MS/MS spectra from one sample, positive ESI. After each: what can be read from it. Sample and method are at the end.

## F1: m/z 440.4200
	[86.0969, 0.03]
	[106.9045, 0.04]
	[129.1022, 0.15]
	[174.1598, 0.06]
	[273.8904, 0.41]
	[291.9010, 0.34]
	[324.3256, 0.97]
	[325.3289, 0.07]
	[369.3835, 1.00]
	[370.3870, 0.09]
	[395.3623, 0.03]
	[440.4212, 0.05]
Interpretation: By mass alone: 174.1598 C8H20N3O+, 129.1022 C6H13N2O+. RT = 15.6 min

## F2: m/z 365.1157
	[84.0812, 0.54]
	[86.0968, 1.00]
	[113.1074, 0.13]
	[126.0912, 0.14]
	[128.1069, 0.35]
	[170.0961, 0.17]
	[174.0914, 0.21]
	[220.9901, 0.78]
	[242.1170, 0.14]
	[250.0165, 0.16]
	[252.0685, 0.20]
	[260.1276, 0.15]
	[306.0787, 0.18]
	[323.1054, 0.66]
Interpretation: Tentative composition C17H21N2O5S+. RT = 15.4 min.
Peaks: 84.0812 = C5H10N+ | 86.0968 = C5H12N+ | 113.1074 = C6H13N2+ | 126.0912 = C7H12NO+ | 128.1069 = C7H14NO+ | 170.0961 = C12H12N+ (loss of C5H9NO5S) | 174.0914 = C11H12NO+ (loss of C6H9NO4S) | 250.0165 = C11H8NO4S+ (loss of C6H13NO) | 252.0685 = C12H14NO3S+ (loss of C5H7NO2) | 260.1276 = C15H18NO3+ (loss of C2H3NO2S) | 323.1054 = C15H19N2O4S+ (loss of C2H2O)

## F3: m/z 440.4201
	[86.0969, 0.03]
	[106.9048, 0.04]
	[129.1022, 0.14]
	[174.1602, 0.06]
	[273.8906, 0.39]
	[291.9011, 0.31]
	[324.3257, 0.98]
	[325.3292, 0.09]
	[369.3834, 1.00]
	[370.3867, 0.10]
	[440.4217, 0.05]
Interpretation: By mass alone: 174.1602 C8H20N3O+, 129.1022 C6H13N2O+. RT = 15.7 min

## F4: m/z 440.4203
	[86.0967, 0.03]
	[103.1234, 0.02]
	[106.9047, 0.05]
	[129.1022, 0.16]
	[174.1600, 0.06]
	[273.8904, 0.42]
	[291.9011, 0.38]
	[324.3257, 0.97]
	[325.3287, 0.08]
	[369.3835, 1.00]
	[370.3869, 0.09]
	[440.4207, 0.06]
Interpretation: By mass alone: 174.1600 C8H20N3O+, 129.1022 C6H13N2O+. RT = 15.7 min

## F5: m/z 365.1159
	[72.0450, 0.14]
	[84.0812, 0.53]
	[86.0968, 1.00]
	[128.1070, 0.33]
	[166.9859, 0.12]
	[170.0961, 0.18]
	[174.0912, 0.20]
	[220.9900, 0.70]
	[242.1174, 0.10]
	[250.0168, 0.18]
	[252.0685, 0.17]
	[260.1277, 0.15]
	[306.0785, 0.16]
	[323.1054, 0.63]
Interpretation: Tentative composition C17H21N2O5S+. RT = 15.4 min.
Peaks: 72.0450 = C3H6NO+ | 84.0812 = C5H10N+ | 86.0968 = C5H12N+ | 128.1070 = C7H14NO+ | 170.0961 = C12H12N+ (loss of C5H9NO5S) | 174.0912 = C11H12NO+ (loss of C6H9NO4S) | 242.1174 = C15H16NO2+ (loss of C2H5NO3S) | 250.0168 = C11H8NO4S+ (loss of C6H13NO) | 252.0685 = C12H14NO3S+ (loss of C5H7NO2) | 260.1277 = C15H18NO3+ (loss of C2H3NO2S) | 323.1054 = C15H19N2O4S+ (loss of C2H2O)

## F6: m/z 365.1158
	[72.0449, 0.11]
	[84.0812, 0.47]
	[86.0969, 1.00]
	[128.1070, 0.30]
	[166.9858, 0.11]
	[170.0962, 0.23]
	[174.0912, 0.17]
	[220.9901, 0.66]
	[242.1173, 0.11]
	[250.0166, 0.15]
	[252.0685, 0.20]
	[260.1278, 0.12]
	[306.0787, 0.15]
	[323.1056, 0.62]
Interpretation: Tentative composition C17H21N2O5S+. RT = 15.3 min.
Peaks: 72.0449 = C3H6NO+ | 84.0812 = C5H10N+ | 86.0969 = C5H12N+ | 128.1070 = C7H14NO+ | 170.0962 = C12H12N+ (loss of C5H9NO5S) | 174.0912 = C11H12NO+ (loss of C6H9NO4S) | 242.1173 = C15H16NO2+ (loss of C2H5NO3S) | 250.0166 = C11H8NO4S+ (loss of C6H13NO) | 252.0685 = C12H14NO3S+ (loss of C5H7NO2) | 260.1278 = C15H18NO3+ (loss of C2H3NO2S) | 323.1056 = C15H19N2O4S+ (loss of C2H2O)

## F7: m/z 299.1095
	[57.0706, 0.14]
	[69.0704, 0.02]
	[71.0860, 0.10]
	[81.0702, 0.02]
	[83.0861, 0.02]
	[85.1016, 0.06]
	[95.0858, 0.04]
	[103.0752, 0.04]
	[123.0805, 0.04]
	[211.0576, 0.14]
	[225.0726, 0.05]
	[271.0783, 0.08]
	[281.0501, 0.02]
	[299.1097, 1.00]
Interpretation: By mass alone: 123.0805 C8H11O+, 103.0752 C5H11O2+, 95.0858 C7H11+, 85.1016 C6H13+, 83.0861 C6H11+, 81.0702 C6H9+, 71.0860 C5H11+, 69.0704 C5H9+. RT = 15.3 min

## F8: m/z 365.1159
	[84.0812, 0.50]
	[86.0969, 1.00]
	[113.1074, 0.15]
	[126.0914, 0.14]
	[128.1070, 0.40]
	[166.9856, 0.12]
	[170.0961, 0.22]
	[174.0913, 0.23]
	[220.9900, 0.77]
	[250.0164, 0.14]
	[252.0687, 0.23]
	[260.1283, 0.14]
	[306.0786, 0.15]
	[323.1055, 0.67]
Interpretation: Tentative composition C17H21N2O5S+. RT = 15.3 min.
Peaks: 84.0812 = C5H10N+ | 86.0969 = C5H12N+ | 113.1074 = C6H13N2+ | 126.0914 = C7H12NO+ | 128.1070 = C7H14NO+ | 170.0961 = C12H12N+ (loss of C5H9NO5S) | 174.0913 = C11H12NO+ (loss of C6H9NO4S) | 250.0164 = C11H8NO4S+ (loss of C6H13NO) | 252.0687 = C12H14NO3S+ (loss of C5H7NO2) | 260.1283 = C15H18NO3+ (loss of C2H3NO2S) | 323.1055 = C15H19N2O4S+ (loss of C2H2O)

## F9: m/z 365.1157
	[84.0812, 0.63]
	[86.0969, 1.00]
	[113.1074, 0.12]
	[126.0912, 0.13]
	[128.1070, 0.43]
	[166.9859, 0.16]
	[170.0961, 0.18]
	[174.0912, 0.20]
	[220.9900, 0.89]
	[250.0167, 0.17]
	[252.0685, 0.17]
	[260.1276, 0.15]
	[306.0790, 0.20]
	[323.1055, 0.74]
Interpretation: Tentative composition C17H21N2O5S+. RT = 15.5 min.
Peaks: 84.0812 = C5H10N+ | 86.0969 = C5H12N+ | 113.1074 = C6H13N2+ | 126.0912 = C7H12NO+ | 128.1070 = C7H14NO+ | 170.0961 = C12H12N+ (loss of C5H9NO5S) | 174.0912 = C11H12NO+ (loss of C6H9NO4S) | 250.0167 = C11H8NO4S+ (loss of C6H13NO) | 252.0685 = C12H14NO3S+ (loss of C5H7NO2) | 260.1276 = C15H18NO3+ (loss of C2H3NO2S) | 306.0790 = C15H16NO4S+ (loss of C2H5NO) | 323.1055 = C15H19N2O4S+ (loss of C2H2O)

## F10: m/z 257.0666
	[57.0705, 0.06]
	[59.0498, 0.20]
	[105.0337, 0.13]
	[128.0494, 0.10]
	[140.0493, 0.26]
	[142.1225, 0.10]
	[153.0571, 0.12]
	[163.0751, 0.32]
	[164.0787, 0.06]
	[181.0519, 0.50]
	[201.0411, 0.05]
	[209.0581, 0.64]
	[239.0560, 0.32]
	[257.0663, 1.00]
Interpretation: Ion C12H9N4O3+, likely [M+H]+ of C12H8N4O3; structure open. RT = 15.9 min.
Peaks: 105.0337 = C7H5O+ (loss of C5H4N4O2) | 128.0494 = C9H6N+ (loss of C3H3N3O3) | 140.0493 = C10H6N+ (loss of C2H3N3O3) | 153.0571 = C11H7N+• | 201.0411 = C9H5N4O2+ (loss of C3H4O) | 239.0560 = C12H7N4O2+ (loss of H2O) | 257.0663 = precursor

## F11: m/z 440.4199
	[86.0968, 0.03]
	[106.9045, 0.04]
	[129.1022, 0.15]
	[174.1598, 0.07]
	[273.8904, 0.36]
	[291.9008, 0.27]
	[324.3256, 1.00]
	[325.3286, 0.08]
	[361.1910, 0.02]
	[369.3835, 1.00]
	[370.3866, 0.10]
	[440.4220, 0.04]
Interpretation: By mass alone: 174.1598 C8H20N3O+, 129.1022 C6H13N2O+. RT = 15.8 min

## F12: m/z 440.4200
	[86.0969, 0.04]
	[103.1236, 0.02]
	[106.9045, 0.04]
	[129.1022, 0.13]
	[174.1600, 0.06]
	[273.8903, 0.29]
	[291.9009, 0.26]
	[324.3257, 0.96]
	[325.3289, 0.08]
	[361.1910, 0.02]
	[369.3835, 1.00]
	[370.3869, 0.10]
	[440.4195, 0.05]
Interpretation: Ranked ion formulas (unconfirmed): C26H54N3O2+ (score 0.67, explains 58%). Top candidate: [M+H]+ of C26H53N3O2. If C26H54N3O2+: peaks explained: 369.3835 C23H49N2O+, 324.3257 C21H42NO+, 174.1600 C8H20N3O+, 129.1022 C6H13N2O+. RT = 15.8 min

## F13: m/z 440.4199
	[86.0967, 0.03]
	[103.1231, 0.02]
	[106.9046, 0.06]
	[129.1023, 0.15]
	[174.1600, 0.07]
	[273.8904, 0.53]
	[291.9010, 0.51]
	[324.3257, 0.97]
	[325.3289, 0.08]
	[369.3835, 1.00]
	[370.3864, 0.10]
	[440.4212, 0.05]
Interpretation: By mass alone: 174.1600 C8H20N3O+, 129.1023 C6H13N2O+. RT = 15.5 min

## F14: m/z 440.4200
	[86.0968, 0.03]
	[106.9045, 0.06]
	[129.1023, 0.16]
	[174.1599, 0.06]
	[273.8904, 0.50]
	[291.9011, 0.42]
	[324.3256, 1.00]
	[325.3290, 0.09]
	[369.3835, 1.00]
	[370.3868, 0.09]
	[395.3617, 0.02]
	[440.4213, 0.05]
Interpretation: By mass alone: 174.1599 C8H20N3O+, 129.1023 C6H13N2O+. RT = 15.6 min

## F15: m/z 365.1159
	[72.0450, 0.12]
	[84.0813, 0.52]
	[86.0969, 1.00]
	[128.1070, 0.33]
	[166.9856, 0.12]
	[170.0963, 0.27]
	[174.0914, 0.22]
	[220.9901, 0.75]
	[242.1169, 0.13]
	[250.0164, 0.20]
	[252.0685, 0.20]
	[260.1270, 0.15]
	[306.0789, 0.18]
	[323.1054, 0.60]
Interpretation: Tentative composition C17H21N2O5S+. RT = 15.3 min.
Peaks: 72.0450 = C3H6NO+ | 84.0813 = C5H10N+ | 86.0969 = C5H12N+ | 128.1070 = C7H14NO+ | 170.0963 = C12H12N+ (loss of C5H9NO5S) | 174.0914 = C11H12NO+ (loss of C6H9NO4S) | 250.0164 = C11H8NO4S+ (loss of C6H13NO) | 252.0685 = C12H14NO3S+ (loss of C5H7NO2) | 306.0789 = C15H16NO4S+ (loss of C2H5NO)

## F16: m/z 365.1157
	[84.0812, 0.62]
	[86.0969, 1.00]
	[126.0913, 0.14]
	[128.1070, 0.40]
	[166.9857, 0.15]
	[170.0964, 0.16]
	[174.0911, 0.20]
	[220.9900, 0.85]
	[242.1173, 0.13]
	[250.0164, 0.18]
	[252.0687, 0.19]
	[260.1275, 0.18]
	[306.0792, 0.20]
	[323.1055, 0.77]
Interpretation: Tentative composition C17H21N2O5S+. RT = 15.5 min.
Peaks: 84.0812 = C5H10N+ | 86.0969 = C5H12N+ | 126.0913 = C7H12NO+ | 128.1070 = C7H14NO+ | 170.0964 = C12H12N+ (loss of C5H9NO5S) | 174.0911 = C11H12NO+ (loss of C6H9NO4S) | 242.1173 = C15H16NO2+ (loss of C2H5NO3S) | 250.0164 = C11H8NO4S+ (loss of C6H13NO) | 252.0687 = C12H14NO3S+ (loss of C5H7NO2) | 306.0792 = C15H16NO4S+ (loss of C2H5NO) | 323.1055 = C15H19N2O4S+ (loss of C2H2O)

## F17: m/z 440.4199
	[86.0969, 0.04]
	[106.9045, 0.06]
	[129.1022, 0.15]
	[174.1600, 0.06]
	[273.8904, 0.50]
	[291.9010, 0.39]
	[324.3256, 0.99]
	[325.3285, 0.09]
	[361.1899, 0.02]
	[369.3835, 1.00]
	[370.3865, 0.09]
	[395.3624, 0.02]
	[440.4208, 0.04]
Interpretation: By mass alone: 174.1600 C8H20N3O+, 129.1022 C6H13N2O+. RT = 15.6 min

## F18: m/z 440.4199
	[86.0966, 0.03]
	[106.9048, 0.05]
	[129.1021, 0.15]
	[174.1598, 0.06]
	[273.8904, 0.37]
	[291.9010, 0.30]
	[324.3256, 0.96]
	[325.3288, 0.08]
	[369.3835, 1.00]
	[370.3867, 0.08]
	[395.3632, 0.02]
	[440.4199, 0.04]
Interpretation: By mass alone: 174.1598 C8H20N3O+, 129.1021 C6H13N2O+. RT = 15.8 min

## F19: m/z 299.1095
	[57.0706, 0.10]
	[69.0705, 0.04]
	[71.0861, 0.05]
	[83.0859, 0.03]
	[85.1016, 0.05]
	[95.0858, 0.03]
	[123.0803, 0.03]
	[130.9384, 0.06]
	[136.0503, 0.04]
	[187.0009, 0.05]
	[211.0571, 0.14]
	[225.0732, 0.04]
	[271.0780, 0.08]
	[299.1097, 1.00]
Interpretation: Tentative composition C12H20NaO7+. RT = 15.3 min.
Possible structures for C12H20O7 [M+Na]+ (probability): Triethyl citrate, CCOC(=O)CC(O)(CC(=O)OCC)C(=O)OCC 26% | not listed 74%
Peaks: 57.0706 = C4H9+ | 69.0705 = C5H9+ | 71.0861 = C5H11+ | 83.0859 = C6H11+ | 85.1016 = C6H13+ | 95.0858 = C7H11+ | 123.0803 = C8H11O+ (loss of C4H9NaO6) | 211.0571 = C8H12NaO5+ (loss of C4H8O2) | 225.0732 = C9H14NaO5+ (loss of C3H6O2) | 299.1097 = precursor

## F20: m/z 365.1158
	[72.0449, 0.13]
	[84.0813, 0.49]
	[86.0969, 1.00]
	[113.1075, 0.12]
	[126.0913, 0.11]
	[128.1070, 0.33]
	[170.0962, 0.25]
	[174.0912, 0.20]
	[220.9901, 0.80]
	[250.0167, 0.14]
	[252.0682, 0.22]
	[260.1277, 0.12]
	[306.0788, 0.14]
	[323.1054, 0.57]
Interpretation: Tentative composition C17H21N2O5S+. RT = 15.3 min.
Peaks: 72.0449 = C3H6NO+ | 84.0813 = C5H10N+ | 86.0969 = C5H12N+ | 113.1075 = C6H13N2+ | 126.0913 = C7H12NO+ | 128.1070 = C7H14NO+ | 170.0962 = C12H12N+ (loss of C5H9NO5S) | 174.0912 = C11H12NO+ (loss of C6H9NO4S) | 250.0167 = C11H8NO4S+ (loss of C6H13NO) | 260.1277 = C15H18NO3+ (loss of C2H3NO2S) | 323.1054 = C15H19N2O4S+ (loss of C2H2O)

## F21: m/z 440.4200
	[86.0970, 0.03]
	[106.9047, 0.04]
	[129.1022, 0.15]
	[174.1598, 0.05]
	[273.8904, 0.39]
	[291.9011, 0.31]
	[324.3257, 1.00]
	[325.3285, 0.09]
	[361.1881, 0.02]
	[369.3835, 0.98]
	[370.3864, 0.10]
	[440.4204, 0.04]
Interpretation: By mass alone: 174.1598 C8H20N3O+, 129.1022 C6H13N2O+. RT = 15.7 min

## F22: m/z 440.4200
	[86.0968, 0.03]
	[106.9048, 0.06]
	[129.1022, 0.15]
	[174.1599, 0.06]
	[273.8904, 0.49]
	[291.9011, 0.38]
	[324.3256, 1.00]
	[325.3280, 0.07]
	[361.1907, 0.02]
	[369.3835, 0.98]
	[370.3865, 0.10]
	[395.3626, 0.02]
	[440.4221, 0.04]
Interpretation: By mass alone: 174.1599 C8H20N3O+, 129.1022 C6H13N2O+. RT = 15.6 min

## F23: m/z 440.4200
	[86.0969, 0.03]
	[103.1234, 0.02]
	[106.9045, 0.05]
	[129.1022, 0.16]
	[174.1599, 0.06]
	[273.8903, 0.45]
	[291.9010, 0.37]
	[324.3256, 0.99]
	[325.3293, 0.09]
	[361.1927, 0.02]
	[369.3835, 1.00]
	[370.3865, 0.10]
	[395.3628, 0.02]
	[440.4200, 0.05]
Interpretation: By mass alone: 174.1599 C8H20N3O+, 129.1022 C6H13N2O+. RT = 15.6 min

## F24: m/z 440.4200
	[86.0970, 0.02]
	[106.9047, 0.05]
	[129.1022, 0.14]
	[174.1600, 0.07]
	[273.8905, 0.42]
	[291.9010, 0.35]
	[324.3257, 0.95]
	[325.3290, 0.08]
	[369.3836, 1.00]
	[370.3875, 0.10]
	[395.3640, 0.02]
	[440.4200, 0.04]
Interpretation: By mass alone: 174.1600 C8H20N3O+, 129.1022 C6H13N2O+. RT = 15.7 min

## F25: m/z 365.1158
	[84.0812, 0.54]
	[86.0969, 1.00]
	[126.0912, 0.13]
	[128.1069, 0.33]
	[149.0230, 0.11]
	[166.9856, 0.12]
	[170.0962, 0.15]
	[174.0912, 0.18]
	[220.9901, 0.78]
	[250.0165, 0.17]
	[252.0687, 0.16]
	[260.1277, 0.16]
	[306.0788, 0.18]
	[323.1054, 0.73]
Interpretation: Tentative composition C17H21N2O5S+. RT = 15.5 min.
Peaks: 84.0812 = C5H10N+ | 86.0969 = C5H12N+ | 126.0912 = C7H12NO+ | 128.1069 = C7H14NO+ | 149.0230 = C8H5O3+ | 170.0962 = C12H12N+ (loss of C5H9NO5S) | 174.0912 = C11H12NO+ (loss of C6H9NO4S) | 250.0165 = C11H8NO4S+ (loss of C6H13NO) | 252.0687 = C12H14NO3S+ (loss of C5H7NO2) | 260.1277 = C15H18NO3+ (loss of C2H3NO2S) | 323.1054 = C15H19N2O4S+ (loss of C2H2O)

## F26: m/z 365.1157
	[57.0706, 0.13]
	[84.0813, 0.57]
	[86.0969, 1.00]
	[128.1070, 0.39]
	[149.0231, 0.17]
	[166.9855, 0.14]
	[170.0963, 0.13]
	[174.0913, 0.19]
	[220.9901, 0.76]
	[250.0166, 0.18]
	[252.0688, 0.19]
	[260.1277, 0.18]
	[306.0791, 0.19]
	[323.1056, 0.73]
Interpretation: Tentative composition C17H21N2O5S+. RT = 15.4 min.
Peaks: 57.0706 = C4H9+ | 84.0813 = C5H10N+ | 86.0969 = C5H12N+ | 128.1070 = C7H14NO+ | 149.0231 = C8H5O3+ | 170.0963 = C12H12N+ (loss of C5H9NO5S) | 174.0913 = C11H12NO+ (loss of C6H9NO4S) | 250.0166 = C11H8NO4S+ (loss of C6H13NO) | 252.0688 = C12H14NO3S+ (loss of C5H7NO2) | 260.1277 = C15H18NO3+ (loss of C2H3NO2S) | 306.0791 = C15H16NO4S+ (loss of C2H5NO) | 323.1056 = C15H19N2O4S+ (loss of C2H2O)

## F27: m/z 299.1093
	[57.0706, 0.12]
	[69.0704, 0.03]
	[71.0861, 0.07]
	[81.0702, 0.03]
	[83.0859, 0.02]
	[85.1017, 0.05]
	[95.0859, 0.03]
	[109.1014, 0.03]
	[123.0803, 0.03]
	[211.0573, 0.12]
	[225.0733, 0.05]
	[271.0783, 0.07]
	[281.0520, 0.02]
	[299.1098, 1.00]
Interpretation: By mass alone: 123.0803 C8H11O+, 109.1014 C8H13+, 95.0859 C7H11+, 85.1017 C6H13+, 83.0859 C6H11+, 81.0702 C6H9+, 71.0861 C5H11+, 69.0704 C5H9+, 57.0706 C4H9+. RT = 15.4 min

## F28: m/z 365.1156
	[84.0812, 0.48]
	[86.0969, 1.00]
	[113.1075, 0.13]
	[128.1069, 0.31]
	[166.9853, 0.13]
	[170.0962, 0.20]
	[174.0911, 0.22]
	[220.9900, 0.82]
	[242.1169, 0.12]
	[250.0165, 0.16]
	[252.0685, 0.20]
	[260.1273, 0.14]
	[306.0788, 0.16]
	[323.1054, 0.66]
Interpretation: Tentative composition C17H21N2O5S+. RT = 15.4 min.
Peaks: 84.0812 = C5H10N+ | 86.0969 = C5H12N+ | 113.1075 = C6H13N2+ | 128.1069 = C7H14NO+ | 170.0962 = C12H12N+ (loss of C5H9NO5S) | 174.0911 = C11H12NO+ (loss of C6H9NO4S) | 250.0165 = C11H8NO4S+ (loss of C6H13NO) | 252.0685 = C12H14NO3S+ (loss of C5H7NO2) | 323.1054 = C15H19N2O4S+ (loss of C2H2O)

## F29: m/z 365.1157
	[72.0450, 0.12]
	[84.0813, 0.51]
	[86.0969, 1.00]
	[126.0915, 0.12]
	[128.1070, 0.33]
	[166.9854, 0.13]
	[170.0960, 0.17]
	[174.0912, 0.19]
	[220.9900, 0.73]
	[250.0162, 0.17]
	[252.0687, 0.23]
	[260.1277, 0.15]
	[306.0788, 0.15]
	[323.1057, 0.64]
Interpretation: Tentative composition C17H21N2O5S+. RT = 15.4 min.
Peaks: 72.0450 = C3H6NO+ | 84.0813 = C5H10N+ | 86.0969 = C5H12N+ | 126.0915 = C7H12NO+ | 128.1070 = C7H14NO+ | 170.0960 = C12H12N+ (loss of C5H9NO5S) | 174.0912 = C11H12NO+ (loss of C6H9NO4S) | 252.0687 = C12H14NO3S+ (loss of C5H7NO2) | 260.1277 = C15H18NO3+ (loss of C2H3NO2S) | 323.1057 = C15H19N2O4S+ (loss of C2H2O)

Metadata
Source given for the study: environmental samples
Method: carboxylic derivatization
Title: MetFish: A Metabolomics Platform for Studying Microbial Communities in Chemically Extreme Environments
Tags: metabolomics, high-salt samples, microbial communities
